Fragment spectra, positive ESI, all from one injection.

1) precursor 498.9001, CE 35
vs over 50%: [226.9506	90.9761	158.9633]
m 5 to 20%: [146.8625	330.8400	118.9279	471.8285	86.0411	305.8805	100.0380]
Likely salt cluster ion: C7H3O10F6Na6+. Retention 9.6 min.

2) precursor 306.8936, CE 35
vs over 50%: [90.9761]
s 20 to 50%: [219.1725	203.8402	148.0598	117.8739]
Reads as inorganic or metal-containing ion. Retention 9.6 min.

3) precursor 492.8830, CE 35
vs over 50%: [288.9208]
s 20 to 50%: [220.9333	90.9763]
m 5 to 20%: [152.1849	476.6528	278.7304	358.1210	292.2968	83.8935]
Reads as inorganic or metal-containing ion. Retention 9.7 min.

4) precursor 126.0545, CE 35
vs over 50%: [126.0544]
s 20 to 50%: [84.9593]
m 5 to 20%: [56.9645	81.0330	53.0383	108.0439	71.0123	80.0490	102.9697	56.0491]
C6H8NO2+; most likely C6H7NO2 as [M+H]+. No structure assigned. Retention 9.7 min.
Candidates for C6H7NO2 [M+H]+, with the chance of each: 7-methyl-4H-1,4-oxazepin-5-one, CC1=CC(=O)NC=CO1 (0.09); 2-methyl-4H-1,4-oxazepin-5-one, CC1=CNC(=O)C=CO1 (0.06); Cc1occc(=O)c1N (in silico) (0.04); 2-methyl-1,4-oxazepin-6-ol, CC1=CN=CC(O)=CO1 (0.03); Cc1c(N)occc1=O (in silico) (0.03); not listed (0.75)
Peak assignments: 53.0383 = C4H5+ loss of C2H3NO2; 56.0491 = C3H6N+ loss of C3H2O2; 71.0123 = C3H3O2+ loss of C3H5N; 80.0490 = C5H6N+ loss of CH2O2; 81.0330 = C5H5O+ loss of CH3NO; 108.0439 = C6H6NO+ loss of H2O; 126.0544 = precursor

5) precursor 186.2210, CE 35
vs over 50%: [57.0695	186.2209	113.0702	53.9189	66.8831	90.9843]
The ion is C12H28N+. Some main peaks are unassigned, so the spectrum may be mixed. Retention 9.7 min.

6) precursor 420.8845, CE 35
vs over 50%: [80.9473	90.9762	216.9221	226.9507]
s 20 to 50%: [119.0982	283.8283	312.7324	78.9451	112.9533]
Reads as inorganic or metal-containing ion. Retention 9.7 min.

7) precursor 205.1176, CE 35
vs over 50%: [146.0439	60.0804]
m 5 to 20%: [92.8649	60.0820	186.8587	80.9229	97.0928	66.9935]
Best ion formula, uncertain: C8H17N2O4+. Retention 9.7 min.
Peak assignments: 60.0804 = C3H10N+ loss of C5H7NO4; 146.0439 = C5H8NO4+ loss of C3H9N

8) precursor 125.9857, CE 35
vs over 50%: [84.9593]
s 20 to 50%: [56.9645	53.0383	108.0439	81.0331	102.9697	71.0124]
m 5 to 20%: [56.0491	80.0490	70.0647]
Unassigned. The spectrum may be mixed. Retention 9.7 min.

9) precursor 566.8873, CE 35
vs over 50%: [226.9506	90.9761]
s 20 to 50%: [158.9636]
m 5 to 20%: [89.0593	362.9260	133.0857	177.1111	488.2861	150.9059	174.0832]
Reads as inorganic or metal-containing ion. Retention 9.7 min.

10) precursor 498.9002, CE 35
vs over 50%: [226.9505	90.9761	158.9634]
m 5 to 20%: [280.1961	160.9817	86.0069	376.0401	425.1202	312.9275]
Likely salt cluster ion: C7H3O10F6Na6+. Retention 9.7 min.

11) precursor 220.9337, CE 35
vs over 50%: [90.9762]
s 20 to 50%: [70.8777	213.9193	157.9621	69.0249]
Reads as inorganic or metal-containing ion. Retention 9.7 min.

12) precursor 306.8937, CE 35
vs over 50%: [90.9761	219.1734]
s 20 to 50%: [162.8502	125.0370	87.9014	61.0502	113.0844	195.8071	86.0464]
Reads as inorganic or metal-containing ion. A better scan would help confirm this. Retention 9.7 min.

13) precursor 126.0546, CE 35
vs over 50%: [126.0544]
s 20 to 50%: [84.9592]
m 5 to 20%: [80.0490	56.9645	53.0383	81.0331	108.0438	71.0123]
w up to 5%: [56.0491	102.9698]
C6H8NO2+; most likely C6H7NO2 as [M+H]+. No structure assigned. Retention 9.7 min.
Candidates for C6H7NO2 [M+H]+, with the chance of each: 7-methyl-4H-1,4-oxazepin-5-one, CC1=CC(=O)NC=CO1 (0.09); 2-methyl-4H-1,4-oxazepin-5-one, CC1=CNC(=O)C=CO1 (0.06); Cc1occc(=O)c1N (in silico) (0.04); 2-methyl-1,4-oxazepin-6-ol, CC1=CN=CC(O)=CO1 (0.03); Cc1c(N)occc1=O (in silico) (0.03); not listed (0.75)
Peak assignments: 53.0383 = C4H5+ loss of C2H3NO2; 56.0491 = C3H6N+ loss of C3H2O2; 71.0123 = C3H3O2+ loss of C3H5N; 80.0490 = C5H6N+ loss of CH2O2; 81.0331 = C5H5O+ loss of CH3NO; 108.0438 = C6H6NO+ loss of H2O; 126.0544 = precursor

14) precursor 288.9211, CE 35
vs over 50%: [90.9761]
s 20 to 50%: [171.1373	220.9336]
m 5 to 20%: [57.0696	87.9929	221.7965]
Not annotated. Retention 9.7 min.

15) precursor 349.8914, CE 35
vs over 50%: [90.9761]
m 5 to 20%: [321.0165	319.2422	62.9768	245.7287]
Reads as inorganic or metal-containing ion. Retention 9.7 min.

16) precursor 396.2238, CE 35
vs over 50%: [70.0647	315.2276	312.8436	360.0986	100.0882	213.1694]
C18H30N5O5+; most likely C18H29N5O5 as [M+H]+. No structure assigned. Likely class: Carboxylic acids and derivatives. A better scan would help confirm this. Retention 9.7 min.
Candidates for C18H29N5O5 [M+H]+, with the chance of each: NCC(=O)N1CCCC1C(=O)N1CC(O)CC1C(=O)NCC(=O)N1CCCC1 (in silico) (0.12); not listed (0.88)
Peak assignments: 70.0647 = C4H8N+; 213.1694 = C10H21N4O+ loss of C8H9NO4

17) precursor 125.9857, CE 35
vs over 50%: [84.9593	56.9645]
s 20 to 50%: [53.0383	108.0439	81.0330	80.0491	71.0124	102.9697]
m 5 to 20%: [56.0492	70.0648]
Unassigned. The spectrum may be mixed. Retention 9.7 min.

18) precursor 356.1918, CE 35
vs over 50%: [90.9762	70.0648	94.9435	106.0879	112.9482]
Best ion formula, uncertain: C15H26N5O5+. A better scan would help confirm this. Some main peaks are unassigned, so the spectrum may be mixed. Retention 9.7 min.

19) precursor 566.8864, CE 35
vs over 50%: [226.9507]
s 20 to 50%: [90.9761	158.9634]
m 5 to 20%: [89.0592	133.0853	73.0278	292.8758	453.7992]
Reads as inorganic or metal-containing ion. The spectrum may be mixed. Retention 9.7 min.

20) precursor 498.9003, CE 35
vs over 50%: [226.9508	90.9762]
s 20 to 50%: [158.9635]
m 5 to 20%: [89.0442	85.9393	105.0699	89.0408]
Likely salt cluster ion: C7H3O10F6Na6+. Retention 9.8 min.

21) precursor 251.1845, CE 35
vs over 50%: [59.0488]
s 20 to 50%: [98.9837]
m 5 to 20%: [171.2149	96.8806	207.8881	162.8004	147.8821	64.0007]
Best ion formula, uncertain: C12H27O5+. Some main peaks are unassigned, so the spectrum may be mixed. Retention 9.8 min.

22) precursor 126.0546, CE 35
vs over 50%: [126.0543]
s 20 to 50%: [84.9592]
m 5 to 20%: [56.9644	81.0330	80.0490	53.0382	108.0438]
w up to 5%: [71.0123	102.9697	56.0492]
C6H8NO2+; most likely C6H7NO2 as [M+H]+. No structure assigned. Retention 9.8 min.
Candidates for C6H7NO2 [M+H]+, with the chance of each: 7-methyl-4H-1,4-oxazepin-5-one, CC1=CC(=O)NC=CO1 (0.09); 2-methyl-4H-1,4-oxazepin-5-one, CC1=CNC(=O)C=CO1 (0.06); Cc1occc(=O)c1N (in silico) (0.04); 2-methyl-1,4-oxazepin-6-ol, CC1=CN=CC(O)=CO1 (0.03); Cc1c(N)occc1=O (in silico) (0.03); not listed (0.75)
Peak assignments: 53.0382 = C4H5+ loss of C2H3NO2; 56.0492 = C3H6N+ loss of C3H2O2; 71.0123 = C3H3O2+ loss of C3H5N; 80.0490 = C5H6N+ loss of CH2O2; 81.0330 = C5H5O+ loss of CH3NO; 108.0438 = C6H6NO+ loss of H2O; 126.0543 = precursor

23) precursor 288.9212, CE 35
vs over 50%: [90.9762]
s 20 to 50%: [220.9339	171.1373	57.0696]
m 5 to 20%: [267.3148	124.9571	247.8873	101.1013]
Unknown. Retention 9.8 min.

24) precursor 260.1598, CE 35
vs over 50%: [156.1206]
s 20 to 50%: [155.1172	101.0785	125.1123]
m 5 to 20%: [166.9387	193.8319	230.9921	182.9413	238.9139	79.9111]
Best ion formula, uncertain: C11H22N3O4+. A better scan would help confirm this. Some main peaks are unassigned, so the spectrum may be mixed. Retention 9.8 min.

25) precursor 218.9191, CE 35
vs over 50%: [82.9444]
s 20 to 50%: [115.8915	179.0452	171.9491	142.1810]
Reads as inorganic or metal-containing ion. Retention 9.8 min.

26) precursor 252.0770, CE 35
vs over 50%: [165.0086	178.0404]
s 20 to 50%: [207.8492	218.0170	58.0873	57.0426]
[M+Na]+ of C9H15N3O2S, probably Ergothioneine, C[N+](C)(C)C(Cc1cnc([S-])[nH]1)C(=O)O. Likely class: Carboxylic acids and derivatives. Another ion of the same compound would help confirm this. Retention 9.8 min.
Peak assignments: 165.0086 = C5H6N2NaOS+ loss of C4H9NO; 178.0404 = C6H9N3NaS+ loss of C3H6O2

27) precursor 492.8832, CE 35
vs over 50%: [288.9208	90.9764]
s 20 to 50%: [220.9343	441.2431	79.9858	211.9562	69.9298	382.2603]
Reads as inorganic or metal-containing ion. Retention 9.8 min.

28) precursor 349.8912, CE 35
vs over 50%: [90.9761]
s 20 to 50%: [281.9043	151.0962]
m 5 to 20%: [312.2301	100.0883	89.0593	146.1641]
No confident match or formula. Retention 9.8 min.

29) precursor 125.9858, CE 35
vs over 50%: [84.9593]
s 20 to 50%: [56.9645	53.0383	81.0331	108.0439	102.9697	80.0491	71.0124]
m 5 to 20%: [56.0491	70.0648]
No confident match or formula. The spectrum may be mixed. Retention 9.8 min.

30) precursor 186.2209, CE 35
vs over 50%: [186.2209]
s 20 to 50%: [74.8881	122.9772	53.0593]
Best ion formula, uncertain: C12H28N+. Retention 9.8 min.

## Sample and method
Organism: Homo sapiens
Acquired on: Obitrap ID-X Tribrid
This injection: clinical group: deceased body donor; decomposition stage: Skeletonised; method: HILIC, positive ESI, metabolomics; material: tibial bone; time: 219 days post-mortem
Study: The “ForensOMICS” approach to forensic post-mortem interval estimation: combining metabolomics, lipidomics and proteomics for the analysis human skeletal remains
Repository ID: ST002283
